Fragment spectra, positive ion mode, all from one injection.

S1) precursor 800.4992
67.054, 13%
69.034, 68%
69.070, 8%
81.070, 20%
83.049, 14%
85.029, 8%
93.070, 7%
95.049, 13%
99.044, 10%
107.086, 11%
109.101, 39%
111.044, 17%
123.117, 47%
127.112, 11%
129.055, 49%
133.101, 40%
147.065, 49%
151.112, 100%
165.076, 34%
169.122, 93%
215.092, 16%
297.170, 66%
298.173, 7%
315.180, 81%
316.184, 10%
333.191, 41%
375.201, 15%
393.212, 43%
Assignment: Low-mass fragments fit 169.122 C10H17O2+, 165.076 C6H13O5+, 151.112 C10H15O+, 147.065 C6H11O4+, 133.101 C10H13+, 129.055 C6H9O3+, 127.112 C8H15O+, 123.117 C9H15+, 111.044 C6H7O2+, 109.101 C8H13+, 107.086 C8H11+, 99.044 C5H7O2+, 95.049 C6H7O+, 93.070 C7H9+, 85.029 C4H5O2+, 83.049 C5H7O+, 81.070 C6H9+, 69.070 C5H9+, 69.034 C4H5O+, 67.054 C5H7+. Formula: undetermined. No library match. tR 381 s.

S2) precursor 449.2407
70.065, 8% C4H8N+
71.069, 1%
81.070, 1% C6H9+
95.086, 1% C7H11+
96.081, 1% C6H10N+
107.049, 1%
107.086, 1%
109.101, 1% C8H13+
161.133, 1%
198.053, 8% C10H9NNaO2+
199.056, 1%
266.139, 1%
267.111, 5% C14H16N2NaO2+
268.114, 1%
274.178, 3% C15H25NNaO2+
294.206, 2% C17H28NO3+
295.210, 1%
323.137, 18% C17H20N2NaO3+
324.139, 2%
431.319, 1%
449.242, 100% C25H34N2NaO4+ precursor
Assignment: Tentative composition C25H34N2NaO4+. Another ion of the same compound would help confirm this. tR 380 s.

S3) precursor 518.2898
70.065, 27% C4H8N+
81.070, 9% C6H9+
95.086, 20% C7H11+
107.049, 57% C7H7O+
107.086, 9% C8H11+
109.101, 13% C8H13+
119.086, 13% C9H11+
121.101, 7% C9H13+
123.117, 8% C9H15+
133.101, 12% C10H13+
161.133, 14% C12H17+
163.039, 10% C9H7O3+
171.117, 8% C13H15+
173.133, 8% C13H17+
187.148, 10% C14H19+
202.086, 7% C12H12NO2+
239.119, 13%
241.195, 9% C18H25+
243.211, 14% C18H27+
267.175, 15% C19H23O+
269.190, 100% C19H25O+
270.194, 15%
455.258, 8% C31H35O3+ (loss of CH5NO2)
482.269, 25% C32H36NO3+ (loss of 2 H2O)
483.255, 19%
500.280, 23% C32H38NO4+ (loss of H2O)
501.268, 13%
518.291, 49% C32H40NO5+ precursor
Assignment: Likely formula C32H39NO5 ([M+H]+, ion C32H40NO5+). tR 385 s.
Candidates for C32H39NO5 [M+H]+, with the chance of each: C=CC1(C)C=C(C)C2C3C(Oc4ccc(cc4)CC4(O)NC(=O)C5(OC45)C(=O)C31)C1C(C)CC(C)CC21C (0.15); something else (0.85)

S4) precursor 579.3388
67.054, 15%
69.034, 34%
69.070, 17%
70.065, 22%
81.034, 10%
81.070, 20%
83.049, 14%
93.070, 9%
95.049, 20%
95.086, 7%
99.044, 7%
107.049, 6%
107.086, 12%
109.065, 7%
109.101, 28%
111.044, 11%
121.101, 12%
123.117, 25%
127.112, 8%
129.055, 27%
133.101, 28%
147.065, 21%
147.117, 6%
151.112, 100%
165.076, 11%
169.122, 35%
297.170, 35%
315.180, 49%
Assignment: Ranked ion formulas (unconfirmed): C29H47N4O8+ 0.65. The first would be C29H46N4O8 as [M+H]+. Assuming C29H47N4O8+: assigned ions: 315.180 C16H27O6+, 297.170 C16H25O5+, 169.122 C10H17O2+, 165.076 C6H13O5+, 151.112 C10H15O+, 147.117 C11H15+, 147.065 C6H11O4+, 133.101 C10H13+, 129.055 C6H9O3+, 127.112 C8H15O+, 123.117 C9H15+, 121.101 C9H13+, 111.044 C6H7O2+, 109.101 C8H13+, 109.065 C7H9O+, 107.086 C8H11+, 107.049 C7H7O+, 99.044 C5H7O2+, 95.086 C7H11+, 95.049 C6H7O+, 93.070 C7H9+, 83.049 C5H7O+, 81.070 C6H9+, 81.034 C5H5O+, 70.065 C4H8N+, 69.070 C5H9+, 69.034 C4H5O+, 67.054 C5H7+. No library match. tR 382 s.

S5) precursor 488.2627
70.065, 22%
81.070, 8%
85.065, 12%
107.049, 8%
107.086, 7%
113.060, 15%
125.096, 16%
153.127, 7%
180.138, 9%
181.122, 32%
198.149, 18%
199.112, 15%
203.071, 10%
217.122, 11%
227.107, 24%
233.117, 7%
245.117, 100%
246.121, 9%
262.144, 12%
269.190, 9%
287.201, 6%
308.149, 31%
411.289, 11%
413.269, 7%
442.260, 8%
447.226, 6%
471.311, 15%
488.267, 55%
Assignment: Low-mass fragments fit 153.127 C10H17O+, 125.096 C8H13O+, 113.060 C6H9O2+, 107.086 C8H11+, 107.049 C7H7O+, 85.065 C5H9O+, 81.070 C6H9+, 70.065 C4H8N+. Formula: undetermined. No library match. tR 385 s.

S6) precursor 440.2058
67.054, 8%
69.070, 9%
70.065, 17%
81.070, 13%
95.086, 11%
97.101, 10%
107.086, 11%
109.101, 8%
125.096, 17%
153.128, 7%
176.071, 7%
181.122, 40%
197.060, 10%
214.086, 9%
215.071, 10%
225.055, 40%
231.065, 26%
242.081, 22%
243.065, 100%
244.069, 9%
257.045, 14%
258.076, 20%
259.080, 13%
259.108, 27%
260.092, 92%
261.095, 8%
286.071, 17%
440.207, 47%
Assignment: Ranked ion formulas (unconfirmed): C25H30NO6+ 0.77; C17H34N3O8S+ 0.10. The first would be C25H29NO6 as [M+H]+. Assuming C25H30NO6+: fragments: 286.071 C15H12NO5+, 260.092 C14H14NO4+, 258.076 C14H12NO4+, 257.045 C14H9O5+, 243.065 C14H11O4+, 242.081 C14H12NO3+, 231.065 C13H11O4+, 225.055 C14H9O3+, 215.071 C13H11O3+, 214.086 C13H12NO2+, 197.060 C13H9O2+, 181.122 C11H17O2+, 176.071 C10H10NO2+, 153.128 C10H17O+, 125.096 C8H13O+, 109.101 C8H13+, 107.086 C8H11+, 97.101 C7H13+, 95.086 C7H11+, 81.070 C6H9+, 70.065 C4H8N+, 69.070 C5H9+, 67.054 C5H7+. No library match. tR 380 s.

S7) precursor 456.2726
67.054, 1%
69.070, 3% C5H9+
70.065, 3% C4H8N+
81.070, 3% C6H9+
83.086, 2%
84.081, 4% C5H10N+
93.070, 1%
95.086, 3% C7H11+
107.049, 4% C7H7O+
107.086, 2%
109.101, 2%
113.096, 2%
119.086, 7% C9H11+
121.101, 1%
123.117, 1%
133.101, 1%
135.117, 2%
137.133, 2%
166.086, 2%
181.122, 2%
214.086, 5% C13H12NO2+
258.076, 9%
259.059, 4%
276.087, 4%
302.173, 5% C16H25NNaO3+
304.188, 65% C16H27NNaO3+
305.192, 7%
456.272, 100% C25H39NNaO5+ precursor
Assignment: Tentative composition C25H39NNaO5+. Another ion of the same compound would help confirm this. tR 381 s.

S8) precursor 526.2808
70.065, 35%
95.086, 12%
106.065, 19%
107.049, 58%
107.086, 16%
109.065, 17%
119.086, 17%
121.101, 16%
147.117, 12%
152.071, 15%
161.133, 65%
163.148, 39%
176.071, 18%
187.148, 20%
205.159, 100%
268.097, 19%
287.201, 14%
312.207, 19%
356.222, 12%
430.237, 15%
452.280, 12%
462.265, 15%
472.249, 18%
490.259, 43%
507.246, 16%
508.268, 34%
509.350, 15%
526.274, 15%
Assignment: Mass differences fit 2 H2O to 490.259, 3 H2O to 472.249, CH2O2 + H2O to 462.265, C2H2O3 to 452.280. Ranked ion formulas (unconfirmed): C30H40NO7+ 0.87. The first would be C30H39NO7 as [M+H]+. Assuming C30H40NO7+: fragment formulas: 490.259 C30H36NO5+, 472.249 C30H34NO4+, 462.265 C29H36NO4+, 452.280 C28H38NO4+, 430.237 C28H32NO3+, 356.222 C22H30NO3+, 287.201 C19H27O2+, 268.097 C16H14NO3+, 205.159 C14H21O+, 187.148 C14H19+, 176.071 C10H10NO2+, 163.148 C12H19+, 161.133 C12H17+, 152.071 C8H10NO2+, 147.117 C11H15+, 121.101 C9H13+, 119.086 C9H11+, 109.065 C7H9O+, 107.086 C8H11+, 107.049 C7H7O+, 106.065 C7H8N+, 95.086 C7H11+, 70.065 C4H8N+. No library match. tR 386 s.

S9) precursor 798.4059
69.034, 4% C4H5O+
123.117, 3% C9H15+
133.101, 4% C10H13+
149.081, 4% C6H13O4+
151.112, 8% C10H15O+
169.122, 7% C10H17O2+
178.071, 6%
223.097, 3%
234.134, 7% C10H20NO5+
267.110, 7% C14H16N2NaO2+
279.132, 9% C12H20N2NaO4+
297.169, 4%
309.121, 5% C16H18N2NaO3+
310.128, 3%
310.174, 3% C13H25N3NaO4+
311.137, 37% C16H20N2NaO3+
312.140, 4%
315.180, 5%
436.221, 16%
478.231, 9%
537.264, 5% C35H37O5+
549.269, 17% C28H38N4NaO6+
550.271, 7%
565.262, 4% C28H38N4NaO7+
566.267, 6% C36H38O6+•
594.253, 5% C28H37N5NaO8+
730.341, 3% C37H49N5NaO9+ (loss of C5H8)
798.404, 100% C42H57N5NaO9+ precursor
Assignment: Likely formula C42H57N5O9 ([M+Na]+, ion C42H57N5NaO9+). Class: Peptidomimetics. Another ion of the same compound would help confirm this. tR 386 s.

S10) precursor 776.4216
58.065, 100% C3H8N+
70.065, 32% C4H8N+
100.112, 76% C6H14N+
107.049, 8% C7H7O+
114.055, 6% C5H8NO2+
131.049, 5% C9H7O+
200.107, 4% C13H14NO+
218.118, 12% C13H16NO2+
228.102, 11% C14H14NO2+
234.113, 11% C13H16NO3+
246.113, 6% C14H16NO3+
297.123, 8% C17H17N2O3+
303.135, 8% C16H19N2O4+
303.170, 29% C17H23N2O3+
315.134, 11% C17H19N2O4+
333.144, 5% C17H21N2O5+
383.233, 5% C23H31N2O3+
388.187, 12% C20H26N3O5+
390.202, 4%
400.187, 83% C21H26N3O5+
401.190, 12%
411.227, 9% C24H31N2O4+
418.197, 12% C21H28N3O6+
442.234, 6% C24H32N3O5+
515.287, 12% C27H39N4O6+
527.287, 21% C28H39N4O6+
528.290, 5%
758.411, 10% C42H56N5O8+ (loss of H2O)
Assignment: Likely formula C42H57N5O9 ([M+H]+, ion C42H58N5O9+). tR 388 s.

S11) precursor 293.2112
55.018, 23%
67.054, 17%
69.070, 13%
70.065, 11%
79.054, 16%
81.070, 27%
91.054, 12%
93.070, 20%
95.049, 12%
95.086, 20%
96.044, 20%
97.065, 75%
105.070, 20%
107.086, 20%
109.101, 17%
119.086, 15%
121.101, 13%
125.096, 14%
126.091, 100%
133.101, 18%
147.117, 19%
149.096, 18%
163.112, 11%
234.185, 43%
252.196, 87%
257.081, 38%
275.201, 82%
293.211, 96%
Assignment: Mass differences fit H2O to 275.201. Low-mass fragments fit 163.112 C11H15O+, 149.096 C10H13O+, 147.117 C11H15+, 133.101 C10H13+, 125.096 C8H13O+, 121.101 C9H13+, 119.086 C9H11+, 109.101 C8H13+, 107.086 C8H11+, 105.070 C8H9+, 97.065 C6H9O+, 95.086 C7H11+, 95.049 C6H7O+, 93.070 C7H9+, 91.054 C7H7+, 81.070 C6H9+, 79.054 C6H7+, 70.065 C4H8N+, 69.070 C5H9+, 67.054 C5H7+, 55.018 C3H3O+. Formula: undetermined. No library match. tR 387 s.

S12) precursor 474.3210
55.055, 8% C4H7+
59.049, 16% C3H7O+
69.070, 21% C5H9+
81.070, 12% C6H9+
83.086, 31% C6H11+
93.070, 8% C7H9+
95.049, 10% C6H7O+
95.086, 12% C7H11+
107.086, 13% C8H11+
109.065, 21% C7H9O+
109.101, 8% C8H13+
119.086, 9% C9H11+
121.101, 11% C9H13+
123.117, 9% C9H15+
133.101, 8% C10H13+
145.101, 7% C11H13+
147.117, 14% C11H15+
161.133, 8% C12H17+
179.107, 9% C11H15O2+
187.075, 14% C12H11O2+
189.091, 13% C12H13O2+
191.107, 19% C12H15O2+
217.195, 8% C16H25+
243.138, 7% C16H19O2+
313.216, 21% C21H29O2+
331.227, 100% C21H31O3+
332.230, 11%
349.237, 7% C21H33O4+
Assignment: Tentative composition C28H44NO5+. Another ion of the same compound would help confirm this. tR 389 s.

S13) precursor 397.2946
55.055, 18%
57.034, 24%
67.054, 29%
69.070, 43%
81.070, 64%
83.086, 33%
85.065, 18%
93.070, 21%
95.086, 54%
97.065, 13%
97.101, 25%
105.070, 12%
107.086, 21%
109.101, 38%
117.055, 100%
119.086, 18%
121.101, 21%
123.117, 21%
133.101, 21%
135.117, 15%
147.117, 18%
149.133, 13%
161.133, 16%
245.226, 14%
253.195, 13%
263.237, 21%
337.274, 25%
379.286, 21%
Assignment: Mass differences fit C2H4O2 to 337.274. Low-mass fragments fit 161.133 C12H17+, 149.133 C11H17+, 147.117 C11H15+, 135.117 C10H15+, 133.101 C10H13+, 123.117 C9H15+, 121.101 C9H13+, 119.086 C9H11+, 117.055 C5H9O3+, 109.101 C8H13+, 107.086 C8H11+, 105.070 C8H9+, 97.101 C7H13+, 97.065 C6H9O+, 95.086 C7H11+, 93.070 C7H9+, 85.065 C5H9O+, 83.086 C6H11+, 81.070 C6H9+, 69.070 C5H9+, 67.054 C5H7+, 57.034 C3H5O+, 55.055 C4H7+. Formula: undetermined. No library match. tR 387 s.

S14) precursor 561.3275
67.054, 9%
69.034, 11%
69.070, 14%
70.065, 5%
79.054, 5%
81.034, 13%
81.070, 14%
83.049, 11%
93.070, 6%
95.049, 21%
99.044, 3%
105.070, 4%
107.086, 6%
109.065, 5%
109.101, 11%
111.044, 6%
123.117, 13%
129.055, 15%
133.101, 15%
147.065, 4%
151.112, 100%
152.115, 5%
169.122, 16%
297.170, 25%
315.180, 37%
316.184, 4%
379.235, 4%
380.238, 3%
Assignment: Ranked ion formulas (unconfirmed): C28H49O11+ 0.84. The first would be C28H48O11 as [M+H]+. Assuming C28H49O11+: assigned ions: 315.180 C16H27O6+, 297.170 C16H25O5+, 169.122 C10H17O2+, 151.112 C10H15O+, 147.065 C6H11O4+, 133.101 C10H13+, 129.055 C6H9O3+, 123.117 C9H15+, 111.044 C6H7O2+, 109.101 C8H13+, 109.065 C7H9O+, 107.086 C8H11+, 95.049 C6H7O+, 93.070 C7H9+, 83.049 C5H7O+, 81.070 C6H9+, 81.034 C5H5O+, 79.054 C6H7+, 69.070 C5H9+, 69.034 C4H5O+, 67.054 C5H7+. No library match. tR 382 s.

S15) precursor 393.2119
57.034, 6% C3H5O+
67.054, 20% C5H7+
69.034, 100% C4H5O+
69.070, 12% C5H9+
81.034, 8% C5H5O+
81.070, 27% C6H9+
83.049, 23% C5H7O+
85.028, 14% C4H5O2+
87.044, 8% C4H7O2+
91.054, 7% C7H7+
93.070, 10% C7H9+
95.049, 18% C6H7O+
99.044, 16% C5H7O2+
105.070, 6% C8H9+
107.086, 13% C8H11+
109.101, 36% C8H13+
111.044, 18% C6H7O2+
123.117, 39% C9H15+
129.055, 43% C6H9O3+
133.101, 41% C10H13+
147.065, 40% C6H11O4+
151.112, 69% C10H15O+
165.076, 17% C6H13O5+
169.122, 32% C10H17O2+
215.092, 7% C10H15O5+
297.170, 19% C16H25O5+ (loss of C2H8O4)
315.180, 12% C16H27O6+ (loss of C2H6O3)
333.191, 7% C16H29O7+ (loss of C2H4O2)
Assignment: Likely formula C18H32O9 ([M+H]+, ion C18H33O9+). tR 382 s.

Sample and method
Species named by the depositors: Alternaria
Mass spectrometer: Q Exactive
Study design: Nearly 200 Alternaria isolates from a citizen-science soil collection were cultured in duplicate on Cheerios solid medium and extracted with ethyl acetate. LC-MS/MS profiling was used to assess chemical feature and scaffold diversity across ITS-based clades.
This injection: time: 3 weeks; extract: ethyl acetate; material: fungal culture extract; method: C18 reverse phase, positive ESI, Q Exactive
Data set: Chemical and Genetic Fungal Diversity
Accession: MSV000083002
